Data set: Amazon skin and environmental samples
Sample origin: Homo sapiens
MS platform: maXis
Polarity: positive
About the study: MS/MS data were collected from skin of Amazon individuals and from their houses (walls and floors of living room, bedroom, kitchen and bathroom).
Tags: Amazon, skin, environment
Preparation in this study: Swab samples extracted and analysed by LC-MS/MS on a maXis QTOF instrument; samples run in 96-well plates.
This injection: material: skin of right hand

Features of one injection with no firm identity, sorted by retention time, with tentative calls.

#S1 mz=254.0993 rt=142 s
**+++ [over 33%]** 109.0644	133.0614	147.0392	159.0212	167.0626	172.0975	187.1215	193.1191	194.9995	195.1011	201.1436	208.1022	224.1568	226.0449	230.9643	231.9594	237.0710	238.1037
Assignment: Low-mass fragments fit 172.0975 C8H14NO3+. Formula: undetermined. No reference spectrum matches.

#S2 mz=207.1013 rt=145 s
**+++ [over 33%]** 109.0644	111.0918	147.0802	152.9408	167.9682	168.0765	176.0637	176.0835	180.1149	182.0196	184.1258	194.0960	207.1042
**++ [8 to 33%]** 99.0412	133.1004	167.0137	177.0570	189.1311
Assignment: Precursor loses C2H4O2 to 147.0802, C2H2O3 to 133.1004. Low-mass fragments fit 111.0918 C6H11N2+. Formula: undetermined. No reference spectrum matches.

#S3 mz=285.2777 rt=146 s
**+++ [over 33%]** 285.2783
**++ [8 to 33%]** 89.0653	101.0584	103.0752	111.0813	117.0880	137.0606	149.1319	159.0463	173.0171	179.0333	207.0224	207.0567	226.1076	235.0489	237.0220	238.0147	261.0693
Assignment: Tentative composition C18H37O2+. A better scan would help confirm this. Some main peaks are unassigned, so the spectrum may be mixed.

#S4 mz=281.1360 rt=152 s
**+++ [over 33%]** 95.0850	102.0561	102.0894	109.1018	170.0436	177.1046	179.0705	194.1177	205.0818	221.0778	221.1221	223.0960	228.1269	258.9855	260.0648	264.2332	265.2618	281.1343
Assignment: Low-mass fragments fit 109.1018 C8H13+, 95.0850 C7H11+. Formula: undetermined. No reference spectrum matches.

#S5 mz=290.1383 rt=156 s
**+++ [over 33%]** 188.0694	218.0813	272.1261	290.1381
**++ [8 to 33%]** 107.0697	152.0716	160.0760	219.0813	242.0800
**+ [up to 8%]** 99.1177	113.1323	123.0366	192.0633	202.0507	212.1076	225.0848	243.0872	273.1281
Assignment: Ion C16H20NO4+, likely [M+H]+ of C16H19NO4; structure open.

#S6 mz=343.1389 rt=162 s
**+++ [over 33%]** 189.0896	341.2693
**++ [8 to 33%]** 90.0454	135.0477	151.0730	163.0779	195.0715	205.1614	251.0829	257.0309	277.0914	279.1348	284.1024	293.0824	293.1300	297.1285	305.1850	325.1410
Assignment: Tentative composition C16H23O8+. A better scan would help confirm this. Some main peaks are unassigned, so the spectrum may be mixed.

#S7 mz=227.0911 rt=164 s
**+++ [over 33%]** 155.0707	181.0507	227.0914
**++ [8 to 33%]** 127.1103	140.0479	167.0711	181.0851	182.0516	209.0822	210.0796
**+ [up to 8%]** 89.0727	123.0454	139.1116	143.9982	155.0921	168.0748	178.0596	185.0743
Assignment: Ion C11H15O5+, likely [M+H]+ of C11H14O5; structure open. Confidence 0.78.
Structure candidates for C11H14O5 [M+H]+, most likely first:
37% COc1cc(C(=O)CCO)cc(OC)c1O
3% 4-hydroxy-3-(2-hydroxypropyl)-5-methoxybenzoic acid, COc1cc(C(=O)O)cc(CC(C)O)c1O
60% something else
Peak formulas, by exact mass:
139.1116 C9H15O+ (loss of C2O4)
140.0479 C7H8O3+•
155.0707 C8H11O3+ (loss of C3H4O2)
167.0711 C9H11O3+ (loss of C2H4O2)
181.0507 C9H9O4+ (loss of C2H6O)
181.0851 C10H13O3+ (loss of CH2O2)
209.0822 C11H13O4+ (loss of H2O)
227.0914 C11H15O5+ (precursor)

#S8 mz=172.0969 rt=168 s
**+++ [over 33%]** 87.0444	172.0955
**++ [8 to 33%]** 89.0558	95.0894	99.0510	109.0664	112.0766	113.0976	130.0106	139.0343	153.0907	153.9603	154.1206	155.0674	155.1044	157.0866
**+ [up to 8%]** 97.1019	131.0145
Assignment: Ion C8H14NO3+, likely [M+H]+ of C8H13NO3; structure open.
